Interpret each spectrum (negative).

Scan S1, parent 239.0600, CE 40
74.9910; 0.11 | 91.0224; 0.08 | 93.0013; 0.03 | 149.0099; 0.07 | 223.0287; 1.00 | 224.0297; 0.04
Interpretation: Ranked ion formulas (unconfirmed): C8H15O6S- (score 0.82, explains 80%); C11H12ClN2O2- (score 0.15, explains 40%). Top candidate: [M-H]- of C8H16O6S. If C8H15O6S-: fragment formulas: 223.0287 C7H11O6S-, 149.0099 C4H5O6-, 91.0224 C3H7OS-, 74.9910 C2H3OS-. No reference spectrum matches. RT 0.0 min.

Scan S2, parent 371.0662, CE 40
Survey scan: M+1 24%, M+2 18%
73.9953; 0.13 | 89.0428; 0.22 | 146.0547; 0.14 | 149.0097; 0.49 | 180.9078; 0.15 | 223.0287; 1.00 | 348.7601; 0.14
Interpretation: Ranked ion formulas (unconfirmed): C12H19O11S- (score 0.10, explains 59%). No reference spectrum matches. RT 0.1 min.

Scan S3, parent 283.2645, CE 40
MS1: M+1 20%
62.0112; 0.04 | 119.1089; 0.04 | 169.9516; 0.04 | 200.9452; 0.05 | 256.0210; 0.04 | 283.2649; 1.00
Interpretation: Best ion formula, uncertain: C18H35O2-. A better scan would help confirm this. RT 0.2 min.

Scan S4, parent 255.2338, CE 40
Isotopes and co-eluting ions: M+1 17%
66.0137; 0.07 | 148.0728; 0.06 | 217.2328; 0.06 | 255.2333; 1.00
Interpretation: Best ion formula, uncertain: C16H31O2-. RT 0.4 min.

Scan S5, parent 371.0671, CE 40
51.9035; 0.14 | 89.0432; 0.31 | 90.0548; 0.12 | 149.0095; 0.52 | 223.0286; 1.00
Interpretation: Reads as inorganic or metal-containing ion. A better scan would help confirm this. Estimated probability 0.78. RT 0.4 min.

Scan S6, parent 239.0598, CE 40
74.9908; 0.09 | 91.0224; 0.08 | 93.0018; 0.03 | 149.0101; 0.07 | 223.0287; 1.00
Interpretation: Ranked ion formulas (unconfirmed): C8H15O6S- (score 0.80, explains 76%); C11H12ClN2O2- (score 0.11, explains 43%). Top candidate: [M-H]- of C8H16O6S. If C8H15O6S-: peaks explained: 223.0287 C7H11O6S-, 149.0101 C4H5O6-, 91.0224 C3H7OS-, 74.9908 C2H3OS-. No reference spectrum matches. RT 0.4 min.

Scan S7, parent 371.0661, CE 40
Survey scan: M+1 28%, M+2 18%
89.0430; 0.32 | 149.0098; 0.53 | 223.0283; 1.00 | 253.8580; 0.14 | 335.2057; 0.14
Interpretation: Reads as inorganic or metal-containing ion. A better scan would help confirm this. Estimated probability 0.78. RT 0.4 min.

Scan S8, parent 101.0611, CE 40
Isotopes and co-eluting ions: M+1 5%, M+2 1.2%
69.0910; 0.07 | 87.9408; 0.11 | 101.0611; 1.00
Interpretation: The ion is C5H9O2-. A better scan would help confirm this. RT 0.4 min.

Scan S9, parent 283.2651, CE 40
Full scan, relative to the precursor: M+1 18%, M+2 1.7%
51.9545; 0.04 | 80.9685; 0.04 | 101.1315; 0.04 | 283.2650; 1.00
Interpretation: Best ion formula, uncertain: C18H35O2-. RT 0.4 min.

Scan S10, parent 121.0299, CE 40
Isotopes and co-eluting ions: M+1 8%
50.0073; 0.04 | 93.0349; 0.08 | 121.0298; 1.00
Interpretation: Likely formula C7H6O2 ([M-H]-, ion C7H5O2-). A better scan would help confirm this. Estimated probability 0.91. RT 0.5 min.
Peak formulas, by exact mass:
121.0298 = C7H5O2- (precursor)
93.0349 = C6H5O- (CO lost)
Structure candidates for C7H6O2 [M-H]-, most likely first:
2-Hydroxybenzaldehyde, O=Cc1ccccc1O 0.29
3-Hydroxybenzaldehyde, O=Cc1cccc(O)c1 0.15
other 0.56

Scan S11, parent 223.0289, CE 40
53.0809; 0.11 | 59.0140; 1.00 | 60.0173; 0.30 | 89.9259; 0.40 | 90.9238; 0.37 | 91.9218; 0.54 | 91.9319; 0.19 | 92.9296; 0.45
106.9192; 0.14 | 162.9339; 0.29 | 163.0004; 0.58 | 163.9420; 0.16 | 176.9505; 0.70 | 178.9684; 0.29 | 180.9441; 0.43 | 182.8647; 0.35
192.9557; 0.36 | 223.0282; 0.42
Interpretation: Reads as inorganic or metal-containing ion. Estimated probability 0.80. RT 0.5 min.

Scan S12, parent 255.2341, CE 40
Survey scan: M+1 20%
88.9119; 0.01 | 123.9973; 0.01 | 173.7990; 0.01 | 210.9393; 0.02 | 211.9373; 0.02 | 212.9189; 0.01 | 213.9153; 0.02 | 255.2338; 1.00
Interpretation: Best ion formula, uncertain: C16H31O2-. A better scan would help confirm this. RT 0.5 min.

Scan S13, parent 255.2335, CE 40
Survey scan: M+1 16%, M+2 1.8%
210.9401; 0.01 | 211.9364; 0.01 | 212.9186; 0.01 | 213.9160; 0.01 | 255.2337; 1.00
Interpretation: Best ion formula, uncertain: C16H31O2-. A better scan would help confirm this. RT 0.6 min.

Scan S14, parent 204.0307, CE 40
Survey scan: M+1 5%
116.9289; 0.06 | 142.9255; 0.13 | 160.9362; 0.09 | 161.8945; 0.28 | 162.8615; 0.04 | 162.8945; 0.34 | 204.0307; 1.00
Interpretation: Reads as inorganic or metal-containing ion. Estimated probability 0.80. RT 0.6 min.

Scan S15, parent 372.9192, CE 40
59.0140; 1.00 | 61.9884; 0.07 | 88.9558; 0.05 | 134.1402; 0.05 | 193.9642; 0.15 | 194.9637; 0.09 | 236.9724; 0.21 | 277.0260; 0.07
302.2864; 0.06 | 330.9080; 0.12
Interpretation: Mass differences fit C2H2O to 330.9080. No formula scored well. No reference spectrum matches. RT 0.6 min.

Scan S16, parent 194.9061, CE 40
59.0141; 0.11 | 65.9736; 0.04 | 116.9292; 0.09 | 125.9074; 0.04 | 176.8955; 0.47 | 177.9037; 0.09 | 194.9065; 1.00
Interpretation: Reads as inorganic or metal-containing ion. Estimated probability 0.80. RT 0.6 min.

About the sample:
Organism or sample type: Mus musculus
MS platform: Thermo Q Exactive HF hybrid Orbitrap
This injection: strain: FVB129 (wild-type control for FMR1); genotype: wild type; material: anterior cingulate cortex; chromatography: Reversed phase; Thermo Hypersil GOLD aQ (100 x 2.1mm,1.9um)
Study: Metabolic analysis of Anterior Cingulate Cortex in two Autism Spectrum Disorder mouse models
